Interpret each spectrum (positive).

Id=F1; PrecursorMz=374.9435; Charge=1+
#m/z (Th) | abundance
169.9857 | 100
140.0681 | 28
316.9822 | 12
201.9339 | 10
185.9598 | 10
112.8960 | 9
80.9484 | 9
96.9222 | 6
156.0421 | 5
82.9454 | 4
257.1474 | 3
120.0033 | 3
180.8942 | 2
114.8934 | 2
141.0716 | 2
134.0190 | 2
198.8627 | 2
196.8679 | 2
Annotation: Likely inorganic or metal-containing ion. (p = 0.80). RT 0.7 min.

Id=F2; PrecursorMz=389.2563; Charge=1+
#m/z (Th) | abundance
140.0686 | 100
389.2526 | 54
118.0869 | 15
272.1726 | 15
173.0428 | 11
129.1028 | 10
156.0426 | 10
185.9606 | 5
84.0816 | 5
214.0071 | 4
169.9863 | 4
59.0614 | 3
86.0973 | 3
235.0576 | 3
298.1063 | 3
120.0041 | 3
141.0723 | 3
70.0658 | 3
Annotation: Low-mass fragments fit 129.1028 C6H13N2O+, 118.0869 C5H12NO2+. RT 0.8 min.

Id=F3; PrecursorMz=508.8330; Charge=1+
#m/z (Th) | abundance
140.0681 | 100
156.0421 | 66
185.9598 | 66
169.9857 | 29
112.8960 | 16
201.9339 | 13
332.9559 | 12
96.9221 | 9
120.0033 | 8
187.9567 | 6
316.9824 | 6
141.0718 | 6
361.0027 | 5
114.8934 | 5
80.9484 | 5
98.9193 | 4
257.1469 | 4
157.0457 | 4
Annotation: Likely inorganic or metal-containing ion. (p = 0.80). RT 0.7 min.

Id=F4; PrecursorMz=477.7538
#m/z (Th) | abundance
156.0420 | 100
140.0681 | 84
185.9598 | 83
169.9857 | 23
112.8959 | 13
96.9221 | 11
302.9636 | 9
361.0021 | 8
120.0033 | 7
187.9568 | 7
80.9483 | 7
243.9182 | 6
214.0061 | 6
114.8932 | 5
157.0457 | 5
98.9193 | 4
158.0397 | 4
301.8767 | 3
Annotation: Likely inorganic or metal-containing ion. (p = 0.80). RT 0.7 min.

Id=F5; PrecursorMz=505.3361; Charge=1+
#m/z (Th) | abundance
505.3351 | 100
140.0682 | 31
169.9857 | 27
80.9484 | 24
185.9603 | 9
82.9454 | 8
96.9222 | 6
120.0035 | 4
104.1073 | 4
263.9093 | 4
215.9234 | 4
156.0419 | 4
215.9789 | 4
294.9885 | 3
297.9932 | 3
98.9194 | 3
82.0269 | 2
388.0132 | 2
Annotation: Tentative composition C24H50NaO9+. This ion alone may not settle the call. RT 0.6 min.

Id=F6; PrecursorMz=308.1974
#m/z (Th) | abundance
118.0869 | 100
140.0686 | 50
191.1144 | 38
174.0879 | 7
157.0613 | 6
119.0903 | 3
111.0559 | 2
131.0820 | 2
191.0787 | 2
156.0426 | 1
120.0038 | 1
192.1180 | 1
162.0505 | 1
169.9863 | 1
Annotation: Tentative composition C16H26N3O3+. (p = 0.65). RT 0.8 min.
Peak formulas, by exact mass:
118.0869 C5H12NO2+
157.0613 C6H9N2O3+
174.0879 C6H12N3O3+

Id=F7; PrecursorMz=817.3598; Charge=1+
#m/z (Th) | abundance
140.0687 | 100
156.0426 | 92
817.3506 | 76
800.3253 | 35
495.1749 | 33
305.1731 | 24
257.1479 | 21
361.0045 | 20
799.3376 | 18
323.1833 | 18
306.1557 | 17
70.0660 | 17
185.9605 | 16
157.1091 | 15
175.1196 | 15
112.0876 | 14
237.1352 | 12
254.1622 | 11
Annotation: Low-mass fragments fit 157.1091 C6H13N4O+. RT 0.8 min.

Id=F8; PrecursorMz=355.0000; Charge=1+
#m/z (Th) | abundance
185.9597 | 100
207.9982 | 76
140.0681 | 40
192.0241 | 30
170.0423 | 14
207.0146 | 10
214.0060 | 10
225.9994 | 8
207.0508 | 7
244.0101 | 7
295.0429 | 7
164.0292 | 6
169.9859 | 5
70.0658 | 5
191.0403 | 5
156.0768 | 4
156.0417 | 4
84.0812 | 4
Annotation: Probably not a sample metabolite as such: iron adduct ion, FeC13H12N2O5Na+. (p = 0.55). RT 0.8 min.

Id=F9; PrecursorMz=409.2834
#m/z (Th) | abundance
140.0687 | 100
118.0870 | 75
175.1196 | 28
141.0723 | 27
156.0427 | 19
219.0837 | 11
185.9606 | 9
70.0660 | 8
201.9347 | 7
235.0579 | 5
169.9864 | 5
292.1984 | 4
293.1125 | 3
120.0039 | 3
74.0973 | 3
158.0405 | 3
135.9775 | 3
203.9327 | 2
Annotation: Low-mass fragments fit 118.0870 C5H12NO2+, 70.0660 C4H8N+. RT 0.8 min.

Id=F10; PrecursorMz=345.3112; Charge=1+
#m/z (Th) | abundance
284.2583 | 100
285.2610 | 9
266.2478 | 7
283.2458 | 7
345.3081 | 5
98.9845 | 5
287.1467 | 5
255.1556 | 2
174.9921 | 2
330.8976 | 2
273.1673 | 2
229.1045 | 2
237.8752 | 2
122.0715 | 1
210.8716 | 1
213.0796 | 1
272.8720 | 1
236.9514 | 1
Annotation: Candidate ion formulas, none certain: C19H41N2O3+ 0.22. RT 0.3 min.

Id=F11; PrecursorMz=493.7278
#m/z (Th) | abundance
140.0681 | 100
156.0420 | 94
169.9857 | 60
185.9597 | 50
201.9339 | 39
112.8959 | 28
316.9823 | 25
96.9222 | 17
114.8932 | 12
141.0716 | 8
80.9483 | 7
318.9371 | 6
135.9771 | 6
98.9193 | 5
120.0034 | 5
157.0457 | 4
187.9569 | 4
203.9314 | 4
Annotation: Likely inorganic or metal-containing ion. (p = 0.65). RT 0.7 min.

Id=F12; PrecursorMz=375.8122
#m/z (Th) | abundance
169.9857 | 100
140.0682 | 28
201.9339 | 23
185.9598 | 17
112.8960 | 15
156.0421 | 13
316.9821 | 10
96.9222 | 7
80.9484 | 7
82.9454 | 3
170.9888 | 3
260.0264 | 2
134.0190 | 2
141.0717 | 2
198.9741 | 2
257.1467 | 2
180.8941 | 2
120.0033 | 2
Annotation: Likely inorganic or metal-containing ion. (p = 0.80). RT 0.7 min.

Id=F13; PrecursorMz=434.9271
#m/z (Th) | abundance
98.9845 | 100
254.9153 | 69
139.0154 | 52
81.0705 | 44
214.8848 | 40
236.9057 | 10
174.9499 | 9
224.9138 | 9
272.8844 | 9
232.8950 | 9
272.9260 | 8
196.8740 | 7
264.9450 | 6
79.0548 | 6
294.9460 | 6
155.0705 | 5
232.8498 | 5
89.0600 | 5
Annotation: Likely inorganic or metal-containing ion. (p = 0.80). RT 0.2 min.

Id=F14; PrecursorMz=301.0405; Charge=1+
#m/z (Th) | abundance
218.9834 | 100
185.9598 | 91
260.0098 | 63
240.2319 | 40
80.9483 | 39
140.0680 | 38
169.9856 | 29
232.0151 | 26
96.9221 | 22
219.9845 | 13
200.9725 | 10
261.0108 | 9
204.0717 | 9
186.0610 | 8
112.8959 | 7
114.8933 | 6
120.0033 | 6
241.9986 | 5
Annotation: Probably not a sample metabolite as such: iron adduct ion, FeC14H15NO3+. (p = 0.65). RT 0.6 min.

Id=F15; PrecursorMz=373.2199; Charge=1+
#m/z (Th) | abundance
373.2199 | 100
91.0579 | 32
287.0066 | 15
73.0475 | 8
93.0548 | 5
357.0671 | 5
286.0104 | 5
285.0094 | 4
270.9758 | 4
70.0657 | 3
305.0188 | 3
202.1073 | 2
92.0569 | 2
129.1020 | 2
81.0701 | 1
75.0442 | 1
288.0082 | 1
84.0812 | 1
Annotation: Low-mass fragments fit 93.0548 C3H9O3+, 70.0657 C4H8N+. RT 0.6 min.

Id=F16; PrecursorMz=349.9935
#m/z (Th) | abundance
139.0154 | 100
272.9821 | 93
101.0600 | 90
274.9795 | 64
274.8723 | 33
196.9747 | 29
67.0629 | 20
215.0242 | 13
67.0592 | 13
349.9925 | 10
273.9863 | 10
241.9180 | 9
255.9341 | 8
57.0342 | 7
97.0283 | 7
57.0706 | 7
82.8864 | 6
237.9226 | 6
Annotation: Tentative composition C9H18Cl3NaO4P+. The selected precursor is its M+1 isotope peak. RT 0.5 min.

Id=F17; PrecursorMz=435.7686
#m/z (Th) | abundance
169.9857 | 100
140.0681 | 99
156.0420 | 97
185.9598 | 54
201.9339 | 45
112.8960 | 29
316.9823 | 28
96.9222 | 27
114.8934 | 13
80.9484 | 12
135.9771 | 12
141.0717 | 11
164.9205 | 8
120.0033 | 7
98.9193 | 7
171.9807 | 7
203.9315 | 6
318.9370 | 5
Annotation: Likely inorganic or metal-containing ion. (p = 0.80). RT 0.7 min.

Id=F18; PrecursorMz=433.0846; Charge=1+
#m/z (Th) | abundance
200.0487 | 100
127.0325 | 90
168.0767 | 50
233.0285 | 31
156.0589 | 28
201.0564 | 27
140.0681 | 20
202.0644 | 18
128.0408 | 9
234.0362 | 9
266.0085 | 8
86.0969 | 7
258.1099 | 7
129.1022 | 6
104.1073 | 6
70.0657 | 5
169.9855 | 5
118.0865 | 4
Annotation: Low-mass fragments fit 168.0767 C7H10N3O2+, 104.1073 C5H14NO+, 86.0969 C5H12N+, 70.0657 C4H8N+. RT 0.8 min.

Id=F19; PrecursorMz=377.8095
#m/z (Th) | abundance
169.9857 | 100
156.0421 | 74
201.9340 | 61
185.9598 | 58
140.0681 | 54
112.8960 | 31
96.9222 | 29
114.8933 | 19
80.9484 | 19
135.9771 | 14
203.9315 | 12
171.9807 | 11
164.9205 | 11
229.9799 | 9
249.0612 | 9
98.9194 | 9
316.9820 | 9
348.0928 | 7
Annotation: Likely inorganic or metal-containing ion. (p = 0.80). RT 0.7 min.

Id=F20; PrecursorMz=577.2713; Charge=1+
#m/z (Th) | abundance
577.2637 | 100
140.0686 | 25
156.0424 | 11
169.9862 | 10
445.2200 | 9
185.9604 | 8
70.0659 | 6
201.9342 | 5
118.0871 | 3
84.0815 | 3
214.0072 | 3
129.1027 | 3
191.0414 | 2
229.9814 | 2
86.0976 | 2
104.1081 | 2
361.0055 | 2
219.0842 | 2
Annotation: Low-mass fragments fit 129.1027 C6H13N2O+, 118.0871 C5H12NO2+, 84.0815 C5H10N+, 70.0659 C4H8N+. Often a marker: 70.0659 (proline immonium); isomers are possible. RT 0.8 min.

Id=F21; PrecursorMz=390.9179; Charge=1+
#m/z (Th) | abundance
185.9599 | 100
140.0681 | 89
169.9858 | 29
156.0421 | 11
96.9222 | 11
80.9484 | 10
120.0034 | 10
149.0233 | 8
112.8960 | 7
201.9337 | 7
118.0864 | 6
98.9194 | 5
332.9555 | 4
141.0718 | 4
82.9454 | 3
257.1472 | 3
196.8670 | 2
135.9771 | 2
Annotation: Likely inorganic or metal-containing ion. (p = 0.80). RT 0.7 min.

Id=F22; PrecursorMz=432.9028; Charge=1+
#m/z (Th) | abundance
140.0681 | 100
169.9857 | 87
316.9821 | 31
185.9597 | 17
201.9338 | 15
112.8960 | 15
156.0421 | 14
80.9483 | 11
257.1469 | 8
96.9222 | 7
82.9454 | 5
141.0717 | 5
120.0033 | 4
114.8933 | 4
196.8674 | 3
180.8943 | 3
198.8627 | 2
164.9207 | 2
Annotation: Likely inorganic or metal-containing ion. (p = 0.80). RT 0.7 min.

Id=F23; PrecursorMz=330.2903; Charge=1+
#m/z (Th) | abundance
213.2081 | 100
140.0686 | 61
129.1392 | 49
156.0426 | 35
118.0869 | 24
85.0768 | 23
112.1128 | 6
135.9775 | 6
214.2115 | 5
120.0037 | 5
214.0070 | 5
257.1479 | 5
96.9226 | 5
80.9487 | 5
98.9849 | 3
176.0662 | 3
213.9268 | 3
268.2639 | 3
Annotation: Low-mass fragments fit 129.1392 C7H17N2+, 118.0869 C5H12NO2+, 112.1128 C7H14N+, 85.0768 C4H9N2+. RT 0.8 min.

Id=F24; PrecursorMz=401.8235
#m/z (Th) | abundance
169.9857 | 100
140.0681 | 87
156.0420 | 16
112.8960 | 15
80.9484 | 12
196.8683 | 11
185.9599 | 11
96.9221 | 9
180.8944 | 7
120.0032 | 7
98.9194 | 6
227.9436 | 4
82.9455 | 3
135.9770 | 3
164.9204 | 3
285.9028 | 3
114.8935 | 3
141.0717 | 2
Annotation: Likely inorganic or metal-containing ion. (p = 0.80). RT 0.7 min.

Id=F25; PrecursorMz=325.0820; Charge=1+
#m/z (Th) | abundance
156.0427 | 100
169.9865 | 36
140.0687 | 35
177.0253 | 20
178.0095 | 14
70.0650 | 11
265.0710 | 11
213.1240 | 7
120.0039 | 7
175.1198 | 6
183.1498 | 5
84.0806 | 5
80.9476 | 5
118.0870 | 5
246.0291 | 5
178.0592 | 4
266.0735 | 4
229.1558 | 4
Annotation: Low-mass fragments fit 84.0806 C5H10N+, 70.0650 C4H8N+. RT 0.8 min.

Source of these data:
Organism or sample type: Bathymodiolus azoricus
MS platform: Q Exactive
Study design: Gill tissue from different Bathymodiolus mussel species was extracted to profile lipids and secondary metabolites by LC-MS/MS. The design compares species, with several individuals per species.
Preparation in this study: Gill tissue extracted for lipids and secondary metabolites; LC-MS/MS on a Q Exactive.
Material: gill tissue
Project: Bathymodiolus comp
Tags: metabolomics
MassIVE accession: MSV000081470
